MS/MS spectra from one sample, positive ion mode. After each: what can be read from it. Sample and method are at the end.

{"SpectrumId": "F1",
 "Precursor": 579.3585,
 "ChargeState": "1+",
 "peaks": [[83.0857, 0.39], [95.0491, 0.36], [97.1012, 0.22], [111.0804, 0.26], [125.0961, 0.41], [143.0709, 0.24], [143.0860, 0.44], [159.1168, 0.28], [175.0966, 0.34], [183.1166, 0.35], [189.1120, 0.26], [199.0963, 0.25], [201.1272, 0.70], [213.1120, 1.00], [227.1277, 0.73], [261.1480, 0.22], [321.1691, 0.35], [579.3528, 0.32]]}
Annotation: Tentative composition C28H52NO11+. What was isolated is the M+1 isotope of that ion. (p = 0.51). RT = 3.3 min

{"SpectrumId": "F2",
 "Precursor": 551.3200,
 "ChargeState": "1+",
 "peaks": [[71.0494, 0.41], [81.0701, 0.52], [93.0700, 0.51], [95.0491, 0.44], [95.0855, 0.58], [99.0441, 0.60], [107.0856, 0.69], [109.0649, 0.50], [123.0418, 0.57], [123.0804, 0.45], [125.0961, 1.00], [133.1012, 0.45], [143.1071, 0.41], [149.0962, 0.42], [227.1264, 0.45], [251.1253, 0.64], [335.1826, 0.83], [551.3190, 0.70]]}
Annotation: Low-mass fragments fit 143.1071 C8H15O2+, 133.1012 C10H13+, 107.0856 C8H11+, 95.0855 C7H11+, 93.0700 C7H9+, 81.0701 C6H9+. Candidate ion formulas, none certain: C28H48NaO9+ 0.11. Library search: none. RT = 3.4 min

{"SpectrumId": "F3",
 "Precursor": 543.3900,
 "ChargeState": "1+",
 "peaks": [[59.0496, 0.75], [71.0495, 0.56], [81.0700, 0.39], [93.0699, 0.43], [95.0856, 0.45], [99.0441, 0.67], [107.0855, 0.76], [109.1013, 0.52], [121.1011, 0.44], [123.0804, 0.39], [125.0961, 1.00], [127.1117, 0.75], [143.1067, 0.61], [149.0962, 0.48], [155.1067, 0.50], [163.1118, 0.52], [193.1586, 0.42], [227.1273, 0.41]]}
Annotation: Tentative composition C30H55O8+. (p = 0.51). RT = 3.3 min.
Chance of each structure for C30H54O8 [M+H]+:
CC(C)(O)C1CCC(C)(C2CCC(C)(C(O)CCC(O)C3(C)CCC(C4(C)CCC(C(C)(C)O)O4)O3)O2)O1, p=0.07
CC(C)(O)C1CCC(C)(C(O)CCC(C)(O)C2CCC3OC(C4(C)CCC(C(C)(C)O)O4)CCC3(C)O2)O1 (in silico), p=0.07
something else, p=0.86
Annotated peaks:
m/z 59.0496 C3H7O+
m/z 71.0495 C4H7O+
m/z 81.0700 C6H9+
m/z 93.0699 C7H9+
m/z 95.0856 C7H11+
m/z 99.0441 C5H7O2+
m/z 107.0855 C8H11+
m/z 109.1013 C8H13+
m/z 127.1117 C8H15O+
m/z 143.1067 C8H15O2+
m/z 149.0962 C10H13O+
m/z 155.1067 C9H15O2+
m/z 163.1118 C11H15O+
m/z 193.1586 C13H21O+
m/z 227.1273 C12H19O4+

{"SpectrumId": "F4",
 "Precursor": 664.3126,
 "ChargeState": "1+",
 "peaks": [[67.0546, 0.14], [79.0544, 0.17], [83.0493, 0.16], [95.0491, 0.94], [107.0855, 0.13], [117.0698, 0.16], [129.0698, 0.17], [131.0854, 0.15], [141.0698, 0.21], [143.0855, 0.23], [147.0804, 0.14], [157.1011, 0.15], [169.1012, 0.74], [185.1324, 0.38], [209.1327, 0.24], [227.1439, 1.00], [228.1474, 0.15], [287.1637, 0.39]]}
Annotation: Ion C30H50NO15+, likely [M+NH4]+ of C30H46O15; structure open. This scan alone may not settle the call. (p = 0.74). RT = 3.4 min.
Annotated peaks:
m/z 67.0546 C5H7+
m/z 79.0544 C6H7+
m/z 83.0493 C5H7O+
m/z 95.0491 C6H7O+
m/z 107.0855 C8H11+
m/z 117.0698 C9H9+
m/z 129.0698 C10H9+
m/z 131.0854 C10H11+
m/z 141.0698 C11H9+
m/z 143.0855 C11H11+
m/z 147.0804 C10H11O+
m/z 157.1011 C12H13+
m/z 169.1012 C13H13+
m/z 185.1324 C14H17+
m/z 209.1327 C16H17+
m/z 227.1439 C16H19O+
m/z 287.1637 C18H23O3+

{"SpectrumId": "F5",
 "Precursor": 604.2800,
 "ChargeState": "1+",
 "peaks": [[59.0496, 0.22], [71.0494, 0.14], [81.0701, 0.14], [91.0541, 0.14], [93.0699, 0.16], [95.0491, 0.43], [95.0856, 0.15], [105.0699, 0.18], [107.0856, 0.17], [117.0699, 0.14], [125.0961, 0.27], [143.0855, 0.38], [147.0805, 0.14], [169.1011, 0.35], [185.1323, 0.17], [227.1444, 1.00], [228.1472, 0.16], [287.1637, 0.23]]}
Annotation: Low-mass fragments fit 169.1011 C13H13+, 143.0855 C11H11+, 117.0699 C9H9+, 107.0856 C8H11+, 105.0699 C8H9+, 95.0856 C7H11+, 93.0699 C7H9+, 91.0541 C7H7+, 81.0701 C6H9+, 59.0496 C3H7O+. Formula: undetermined. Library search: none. RT = 3.4 min

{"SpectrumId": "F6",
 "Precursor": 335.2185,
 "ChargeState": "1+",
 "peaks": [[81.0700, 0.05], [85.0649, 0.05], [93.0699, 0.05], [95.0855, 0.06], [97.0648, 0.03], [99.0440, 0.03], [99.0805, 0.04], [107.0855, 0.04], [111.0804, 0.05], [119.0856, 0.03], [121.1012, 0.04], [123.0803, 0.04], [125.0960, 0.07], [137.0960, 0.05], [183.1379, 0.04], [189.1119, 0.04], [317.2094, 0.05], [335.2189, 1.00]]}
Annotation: Tentative composition C18H32NaO4+. (p = 0.78). RT = 3.3 min.
Annotated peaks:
m/z 81.0700 C6H9+
m/z 85.0649 C5H9O+
m/z 93.0699 C7H9+
m/z 95.0855 C7H11+
m/z 97.0648 C6H9O+
m/z 99.0440 C5H7O2+
m/z 99.0805 C6H11O+
m/z 107.0855 C8H11+
m/z 111.0804 C7H11O+
m/z 119.0856 C9H11+
m/z 137.0960 C9H13O+
m/z 183.1379 C11H19O2+
m/z 189.1119 C9H17O4+
m/z 317.2094 C18H30NaO3+ (loss of H2O)
m/z 335.2189 C18H32NaO4+ precursor

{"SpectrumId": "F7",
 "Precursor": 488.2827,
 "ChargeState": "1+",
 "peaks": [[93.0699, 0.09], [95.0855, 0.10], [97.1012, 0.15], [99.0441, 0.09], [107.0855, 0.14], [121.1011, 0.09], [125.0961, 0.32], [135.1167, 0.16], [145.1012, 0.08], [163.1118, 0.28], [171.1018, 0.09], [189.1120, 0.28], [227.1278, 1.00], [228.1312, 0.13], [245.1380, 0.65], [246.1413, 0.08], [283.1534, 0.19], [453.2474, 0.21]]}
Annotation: Tentative composition C24H42NO9+. This ion alone may not settle the call. (p = 0.60). RT = 3.3 min.
Annotated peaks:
m/z 93.0699 C7H9+
m/z 95.0855 C7H11+
m/z 97.1012 C7H13+
m/z 99.0441 C5H7O2+
m/z 107.0855 C8H11+
m/z 135.1167 C10H15+
m/z 145.1012 C11H13+
m/z 163.1118 C11H15O+
m/z 171.1018 C9H15O3+
m/z 189.1120 C9H17O4+
m/z 227.1278 C12H19O4+
m/z 245.1380 C12H21O5+
m/z 283.1534 C15H23O5+
m/z 453.2474 C24H37O8+ (loss of H2O + NH3)

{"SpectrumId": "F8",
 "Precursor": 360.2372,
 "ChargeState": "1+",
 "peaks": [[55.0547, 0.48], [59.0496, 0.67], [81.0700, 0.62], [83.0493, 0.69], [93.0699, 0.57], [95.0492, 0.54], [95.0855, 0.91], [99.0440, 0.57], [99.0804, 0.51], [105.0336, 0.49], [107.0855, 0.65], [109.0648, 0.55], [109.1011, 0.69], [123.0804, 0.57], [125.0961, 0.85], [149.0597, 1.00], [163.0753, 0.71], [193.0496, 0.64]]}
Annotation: Ion C18H34NO6+, likely [M+NH4]+ of C18H30O6; structure open. (p = 0.80). RT = 3.3 min.
Annotated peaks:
m/z 55.0547 C4H7+
m/z 59.0496 C3H7O+
m/z 81.0700 C6H9+
m/z 83.0493 C5H7O+
m/z 93.0699 C7H9+
m/z 95.0492 C6H7O+
m/z 95.0855 C7H11+
m/z 99.0440 C5H7O2+
m/z 99.0804 C6H11O+
m/z 105.0336 C7H5O+
m/z 107.0855 C8H11+
m/z 109.0648 C7H9O+
m/z 109.1011 C8H13+
m/z 149.0597 C9H9O2+
m/z 163.0753 C10H11O2+
m/z 193.0496 C10H9O4+

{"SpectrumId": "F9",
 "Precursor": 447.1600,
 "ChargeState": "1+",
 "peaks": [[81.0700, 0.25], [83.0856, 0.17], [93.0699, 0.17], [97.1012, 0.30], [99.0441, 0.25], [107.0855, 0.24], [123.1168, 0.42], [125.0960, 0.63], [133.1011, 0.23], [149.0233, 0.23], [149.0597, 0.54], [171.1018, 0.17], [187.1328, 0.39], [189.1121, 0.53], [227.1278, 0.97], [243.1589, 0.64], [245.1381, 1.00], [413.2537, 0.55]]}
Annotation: Low-mass fragments fit 133.1011 C10H13+, 123.1168 C9H15+, 107.0855 C8H11+, 97.1012 C7H13+, 93.0699 C7H9+, 83.0856 C6H11+, 81.0700 C6H9+. Candidate ion formulas, none certain: C18H27N2O11+ 0.26. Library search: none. RT = 3.3 min

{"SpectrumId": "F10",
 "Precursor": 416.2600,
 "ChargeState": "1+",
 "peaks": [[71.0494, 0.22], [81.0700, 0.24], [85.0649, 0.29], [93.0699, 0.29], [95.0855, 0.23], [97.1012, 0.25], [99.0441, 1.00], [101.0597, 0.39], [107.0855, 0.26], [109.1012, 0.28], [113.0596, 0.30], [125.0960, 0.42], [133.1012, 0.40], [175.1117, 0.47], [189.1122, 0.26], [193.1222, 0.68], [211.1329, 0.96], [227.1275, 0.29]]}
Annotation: Low-mass fragments fit 133.1012 C10H13+, 109.1012 C8H13+, 107.0855 C8H11+, 97.1012 C7H13+, 95.0855 C7H11+, 93.0699 C7H9+, 81.0700 C6H9+. Formula: undetermined. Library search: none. RT = 3.3 min

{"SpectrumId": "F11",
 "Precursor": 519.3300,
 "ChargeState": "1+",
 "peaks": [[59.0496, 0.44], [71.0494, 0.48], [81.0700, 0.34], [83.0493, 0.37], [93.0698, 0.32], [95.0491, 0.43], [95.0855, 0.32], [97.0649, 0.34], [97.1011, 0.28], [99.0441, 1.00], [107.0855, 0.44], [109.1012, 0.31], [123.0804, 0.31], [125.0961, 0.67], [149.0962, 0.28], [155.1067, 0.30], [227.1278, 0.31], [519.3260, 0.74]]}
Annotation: Low-mass fragments fit 109.1012 C8H13+, 107.0855 C8H11+, 97.1011 C7H13+, 95.0855 C7H11+, 93.0698 C7H9+, 81.0700 C6H9+, 59.0496 C3H7O+. Candidate ion formulas, none certain: C30H47O7+ 0.45. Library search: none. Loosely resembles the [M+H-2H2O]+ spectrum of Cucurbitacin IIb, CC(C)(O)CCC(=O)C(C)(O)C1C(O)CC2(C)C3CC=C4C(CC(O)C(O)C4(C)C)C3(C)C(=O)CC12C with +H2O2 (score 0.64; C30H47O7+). RT = 3.3 min

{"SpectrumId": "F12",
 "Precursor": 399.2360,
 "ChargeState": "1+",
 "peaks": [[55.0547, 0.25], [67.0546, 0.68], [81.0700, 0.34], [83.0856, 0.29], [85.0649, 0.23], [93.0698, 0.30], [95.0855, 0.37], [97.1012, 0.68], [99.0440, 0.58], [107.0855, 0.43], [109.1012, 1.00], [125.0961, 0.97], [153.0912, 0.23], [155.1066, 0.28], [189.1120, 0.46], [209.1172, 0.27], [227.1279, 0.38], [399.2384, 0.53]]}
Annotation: Ion C21H35O7+, likely [M+H]+ of C21H34O7; structure open. (p = 0.86). RT = 3.3 min.
Annotated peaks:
m/z 55.0547 C4H7+
m/z 67.0546 C5H7+
m/z 81.0700 C6H9+
m/z 83.0856 C6H11+
m/z 85.0649 C5H9O+
m/z 93.0698 C7H9+
m/z 95.0855 C7H11+
m/z 97.1012 C7H13+
m/z 99.0440 C5H7O2+
m/z 107.0855 C8H11+
m/z 109.1012 C8H13+
m/z 153.0912 C9H13O2+
m/z 155.1066 C9H15O2+
m/z 189.1120 C9H17O4+
m/z 209.1172 C12H17O3+
m/z 227.1279 C12H19O4+
m/z 399.2384 C21H35O7+ precursor

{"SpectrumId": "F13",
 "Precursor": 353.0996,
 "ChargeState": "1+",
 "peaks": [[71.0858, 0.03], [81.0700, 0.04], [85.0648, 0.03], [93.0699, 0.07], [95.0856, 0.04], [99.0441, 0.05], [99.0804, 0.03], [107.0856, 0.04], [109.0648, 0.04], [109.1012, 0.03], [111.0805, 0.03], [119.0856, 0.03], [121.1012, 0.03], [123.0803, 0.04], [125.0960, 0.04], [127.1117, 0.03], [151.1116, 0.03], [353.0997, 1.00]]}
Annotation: Ion C18H18NaO6+, likely [M+Na]+ of C18H18O6; structure open. This scan alone may not settle the call. (p = 0.72). RT = 3.3 min.
Annotated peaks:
m/z 71.0858 C5H11+
m/z 81.0700 C6H9+
m/z 85.0648 C5H9O+
m/z 93.0699 C7H9+
m/z 95.0856 C7H11+
m/z 99.0441 C5H7O2+
m/z 99.0804 C6H11O+
m/z 107.0856 C8H11+
m/z 109.0648 C7H9O+
m/z 109.1012 C8H13+
m/z 111.0805 C7H11O+
m/z 119.0856 C9H11+
m/z 151.1116 C10H15O+
m/z 353.0997 C18H18NaO6+ precursor

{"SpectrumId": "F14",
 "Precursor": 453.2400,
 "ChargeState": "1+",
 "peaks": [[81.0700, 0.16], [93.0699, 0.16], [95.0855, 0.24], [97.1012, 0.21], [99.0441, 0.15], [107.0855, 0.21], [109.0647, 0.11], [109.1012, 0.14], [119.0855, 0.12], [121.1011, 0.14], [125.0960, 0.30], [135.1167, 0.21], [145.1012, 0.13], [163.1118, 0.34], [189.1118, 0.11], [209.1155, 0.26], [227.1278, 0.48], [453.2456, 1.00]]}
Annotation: Low-mass fragments fit 145.1012 C11H13+, 135.1167 C10H15+, 119.0855 C9H11+, 109.1012 C8H13+, 107.0855 C8H11+, 97.1012 C7H13+, 95.0855 C7H11+, 93.0699 C7H9+, 81.0700 C6H9+. Formula: undetermined. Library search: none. RT = 3.3 min

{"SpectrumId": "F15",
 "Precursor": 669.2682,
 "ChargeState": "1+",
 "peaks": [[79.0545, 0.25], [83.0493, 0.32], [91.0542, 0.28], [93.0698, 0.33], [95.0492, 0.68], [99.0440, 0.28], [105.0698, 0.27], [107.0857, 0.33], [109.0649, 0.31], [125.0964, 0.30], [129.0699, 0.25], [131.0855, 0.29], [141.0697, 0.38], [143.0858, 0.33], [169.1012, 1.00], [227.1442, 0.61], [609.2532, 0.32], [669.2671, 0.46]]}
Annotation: Tentative composition C30H46NaO15+. This ion alone may not settle the call. (p = 0.76). RT = 3.4 min.
Annotated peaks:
m/z 79.0545 C6H7+
m/z 83.0493 C5H7O+
m/z 91.0542 C7H7+
m/z 93.0698 C7H9+
m/z 95.0492 C6H7O+
m/z 99.0440 C5H7O2+
m/z 105.0698 C8H9+
m/z 107.0857 C8H11+
m/z 109.0649 C7H9O+
m/z 129.0699 C10H9+
m/z 131.0855 C10H11+
m/z 141.0697 C11H9+
m/z 143.0858 C11H11+
m/z 169.1012 C13H13+
m/z 227.1442 C16H19O+
m/z 669.2671 C30H46NaO15+ precursor

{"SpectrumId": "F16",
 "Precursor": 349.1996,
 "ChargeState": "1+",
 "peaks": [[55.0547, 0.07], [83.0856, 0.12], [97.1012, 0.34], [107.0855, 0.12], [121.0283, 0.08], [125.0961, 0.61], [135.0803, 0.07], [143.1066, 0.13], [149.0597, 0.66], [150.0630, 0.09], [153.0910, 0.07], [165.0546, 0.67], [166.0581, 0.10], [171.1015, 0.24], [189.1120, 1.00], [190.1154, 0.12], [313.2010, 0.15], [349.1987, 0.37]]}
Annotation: Tentative composition C20H29O5+. This scan alone may not settle the call. (p = 0.81). RT = 3.3 min.
Annotated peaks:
m/z 55.0547 C4H7+
m/z 83.0856 C6H11+
m/z 97.1012 C7H13+
m/z 107.0855 C8H11+
m/z 121.0283 C7H5O2+
m/z 135.0803 C9H11O+
m/z 143.1066 C8H15O2+
m/z 149.0597 C9H9O2+
m/z 153.0910 C9H13O2+
m/z 165.0546 C9H9O3+
m/z 171.1015 C9H15O3+
m/z 189.1120 C9H17O4+
m/z 349.1987 C20H29O5+ precursor

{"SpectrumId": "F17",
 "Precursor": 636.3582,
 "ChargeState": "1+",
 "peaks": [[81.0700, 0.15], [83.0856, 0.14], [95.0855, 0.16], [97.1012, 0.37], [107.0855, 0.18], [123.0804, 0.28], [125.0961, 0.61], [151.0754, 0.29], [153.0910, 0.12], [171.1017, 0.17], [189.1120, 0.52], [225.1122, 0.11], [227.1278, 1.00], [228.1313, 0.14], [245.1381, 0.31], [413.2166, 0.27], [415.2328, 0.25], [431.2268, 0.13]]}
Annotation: Tentative composition C30H54NO13+. RT = 3.3 min.
Annotated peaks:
m/z 81.0700 C6H9+
m/z 83.0856 C6H11+
m/z 95.0855 C7H11+
m/z 97.1012 C7H13+
m/z 107.0855 C8H11+
m/z 151.0754 C9H11O2+
m/z 153.0910 C9H13O2+
m/z 171.1017 C9H15O3+
m/z 189.1120 C9H17O4+
m/z 225.1122 C12H17O4+
m/z 227.1278 C12H19O4+
m/z 245.1381 C12H21O5+
m/z 413.2166 C21H33O8+
m/z 415.2328 C21H35O8+
m/z 431.2268 C21H35O9+

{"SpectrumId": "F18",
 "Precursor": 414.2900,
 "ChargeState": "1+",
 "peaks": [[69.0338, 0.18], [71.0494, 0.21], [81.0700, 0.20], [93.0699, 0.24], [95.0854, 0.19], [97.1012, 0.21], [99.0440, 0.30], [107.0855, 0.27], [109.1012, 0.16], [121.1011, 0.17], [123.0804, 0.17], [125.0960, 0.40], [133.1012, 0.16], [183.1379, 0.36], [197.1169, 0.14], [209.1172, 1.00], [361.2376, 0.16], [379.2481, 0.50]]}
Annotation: Low-mass fragments fit 133.1012 C10H13+, 109.1012 C8H13+, 107.0855 C8H11+, 97.1012 C7H13+, 95.0854 C7H11+, 93.0699 C7H9+, 81.0700 C6H9+. Formula: undetermined. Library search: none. RT = 3.3 min

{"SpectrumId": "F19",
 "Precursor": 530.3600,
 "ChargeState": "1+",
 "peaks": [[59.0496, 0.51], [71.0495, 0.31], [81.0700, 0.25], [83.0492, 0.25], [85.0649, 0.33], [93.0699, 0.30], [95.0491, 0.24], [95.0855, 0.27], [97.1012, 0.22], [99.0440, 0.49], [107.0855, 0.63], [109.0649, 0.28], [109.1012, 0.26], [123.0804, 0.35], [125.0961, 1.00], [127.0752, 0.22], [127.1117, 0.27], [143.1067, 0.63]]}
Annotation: Low-mass fragments fit 109.1012 C8H13+, 107.0855 C8H11+, 97.1012 C7H13+, 95.0855 C7H11+, 93.0699 C7H9+, 81.0700 C6H9+, 59.0496 C3H7O+. Candidate ion formulas, none certain: C28H53NO6P+ 0.44. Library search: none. RT = 3.3 min

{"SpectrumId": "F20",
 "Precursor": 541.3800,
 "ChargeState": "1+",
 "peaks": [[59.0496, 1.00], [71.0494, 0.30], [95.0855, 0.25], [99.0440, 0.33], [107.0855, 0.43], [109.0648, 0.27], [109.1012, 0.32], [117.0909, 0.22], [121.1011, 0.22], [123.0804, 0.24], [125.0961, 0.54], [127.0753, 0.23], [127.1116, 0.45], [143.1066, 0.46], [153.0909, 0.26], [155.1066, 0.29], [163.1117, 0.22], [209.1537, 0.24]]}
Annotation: Low-mass fragments fit 109.1012 C8H13+, 107.0855 C8H11+, 95.0855 C7H11+, 59.0496 C3H7O+. Candidate ion formulas, none certain: C34H54O3P+ 0.08. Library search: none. RT = 3.3 min

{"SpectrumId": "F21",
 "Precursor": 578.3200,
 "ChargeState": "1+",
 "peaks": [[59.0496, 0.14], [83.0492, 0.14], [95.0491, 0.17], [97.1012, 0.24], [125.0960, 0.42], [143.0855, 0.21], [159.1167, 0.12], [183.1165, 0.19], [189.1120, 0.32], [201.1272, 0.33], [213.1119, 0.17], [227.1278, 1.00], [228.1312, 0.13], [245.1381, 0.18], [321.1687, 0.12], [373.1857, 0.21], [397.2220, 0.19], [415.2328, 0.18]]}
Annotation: Tentative composition C27H48NO12+. RT = 3.3 min.
Annotated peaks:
m/z 59.0496 C3H7O+
m/z 83.0492 C5H7O+
m/z 95.0491 C6H7O+
m/z 97.1012 C7H13+
m/z 143.0855 C11H11+
m/z 159.1167 C12H15+
m/z 183.1165 C14H15+
m/z 189.1120 C9H17O4+
m/z 201.1272 C14H17O+
m/z 213.1119 C11H17O4+
m/z 227.1278 C12H19O4+
m/z 245.1381 C12H21O5+
m/z 373.1857 C18H29O8+
m/z 397.2220 C21H33O7+
m/z 415.2328 C21H35O8+

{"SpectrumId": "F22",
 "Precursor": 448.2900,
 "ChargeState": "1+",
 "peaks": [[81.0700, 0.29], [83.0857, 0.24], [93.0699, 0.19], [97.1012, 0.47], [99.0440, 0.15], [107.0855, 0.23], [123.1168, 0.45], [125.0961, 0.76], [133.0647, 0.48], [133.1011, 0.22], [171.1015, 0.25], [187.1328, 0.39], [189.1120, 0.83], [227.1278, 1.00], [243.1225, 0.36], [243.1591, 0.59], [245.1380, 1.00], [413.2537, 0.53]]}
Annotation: Tentative composition C22H42NO8+. RT = 3.3 min.
Annotated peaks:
m/z 81.0700 C6H9+
m/z 83.0857 C6H11+
m/z 93.0699 C7H9+
m/z 97.1012 C7H13+
m/z 99.0440 C5H7O2+
m/z 107.0855 C8H11+
m/z 123.1168 C9H15+
m/z 133.0647 C9H9O+
m/z 133.1011 C10H13+
m/z 171.1015 C9H15O3+
m/z 187.1328 C10H19O3+
m/z 189.1120 C9H17O4+
m/z 227.1278 C12H19O4+
m/z 243.1225 C12H19O5+
m/z 243.1591 C13H23O4+
m/z 245.1380 C12H21O5+
m/z 413.2537 C22H37O7+ (loss of H2O + NH3)

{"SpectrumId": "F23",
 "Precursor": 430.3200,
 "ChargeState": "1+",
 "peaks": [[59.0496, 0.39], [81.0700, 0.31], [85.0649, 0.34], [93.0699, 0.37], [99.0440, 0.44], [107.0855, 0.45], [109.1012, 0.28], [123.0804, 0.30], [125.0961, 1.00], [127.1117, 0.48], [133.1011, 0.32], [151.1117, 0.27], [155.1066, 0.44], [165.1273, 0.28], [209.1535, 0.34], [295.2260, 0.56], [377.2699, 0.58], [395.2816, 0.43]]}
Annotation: Mass differences fit H2O + NH3 to 395.2816. Low-mass fragments fit 133.1011 C10H13+, 109.1012 C8H13+, 107.0855 C8H11+, 93.0699 C7H9+, 81.0700 C6H9+, 59.0496 C3H7O+. Formula: undetermined. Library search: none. RT = 3.3 min

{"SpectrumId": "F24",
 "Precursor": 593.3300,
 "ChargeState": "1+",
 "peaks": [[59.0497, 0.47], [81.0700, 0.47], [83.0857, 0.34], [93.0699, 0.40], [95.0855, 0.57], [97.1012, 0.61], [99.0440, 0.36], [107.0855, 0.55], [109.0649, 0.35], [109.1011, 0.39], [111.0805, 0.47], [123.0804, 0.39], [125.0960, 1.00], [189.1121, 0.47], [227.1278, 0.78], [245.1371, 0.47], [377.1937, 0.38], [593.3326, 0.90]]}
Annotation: Tentative composition C32H49O10+. This ion alone may not settle the call. (p = 0.64). RT = 3.3 min.
Annotated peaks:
m/z 59.0497 C3H7O+
m/z 81.0700 C6H9+
m/z 83.0857 C6H11+
m/z 93.0699 C7H9+
m/z 95.0855 C7H11+
m/z 97.1012 C7H13+
m/z 99.0440 C5H7O2+
m/z 107.0855 C8H11+
m/z 109.0649 C7H9O+
m/z 109.1011 C8H13+
m/z 111.0805 C7H11O+
m/z 189.1121 C9H17O4+
m/z 227.1278 C12H19O4+
m/z 245.1371 C12H21O5+
m/z 377.1937 C21H29O6+
m/z 593.3326 C32H49O10+ precursor

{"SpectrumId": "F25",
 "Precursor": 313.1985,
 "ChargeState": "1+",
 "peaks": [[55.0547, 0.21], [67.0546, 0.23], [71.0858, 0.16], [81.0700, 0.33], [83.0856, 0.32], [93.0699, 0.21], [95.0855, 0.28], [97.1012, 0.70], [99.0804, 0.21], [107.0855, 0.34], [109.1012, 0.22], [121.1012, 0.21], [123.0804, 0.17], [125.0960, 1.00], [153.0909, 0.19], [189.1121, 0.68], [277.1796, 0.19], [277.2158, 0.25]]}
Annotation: Tentative composition C17H29O5+. (p = 0.88). RT = 3.4 min.
Annotated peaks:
m/z 55.0547 C4H7+
m/z 67.0546 C5H7+
m/z 71.0858 C5H11+
m/z 81.0700 C6H9+
m/z 83.0856 C6H11+
m/z 93.0699 C7H9+
m/z 95.0855 C7H11+
m/z 97.1012 C7H13+
m/z 99.0804 C6H11O+
m/z 107.0855 C8H11+
m/z 109.1012 C8H13+
m/z 153.0909 C9H13O2+
m/z 189.1121 C9H17O4+
m/z 277.1796 C17H25O3+ (loss of 2 H2O)

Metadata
Species: Homo sapiens
Mass spectrometer: Q Exactive
Extract: ethanol-water (9:1)
Method: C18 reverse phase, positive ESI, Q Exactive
Material: arm skin swab
Time: day 8
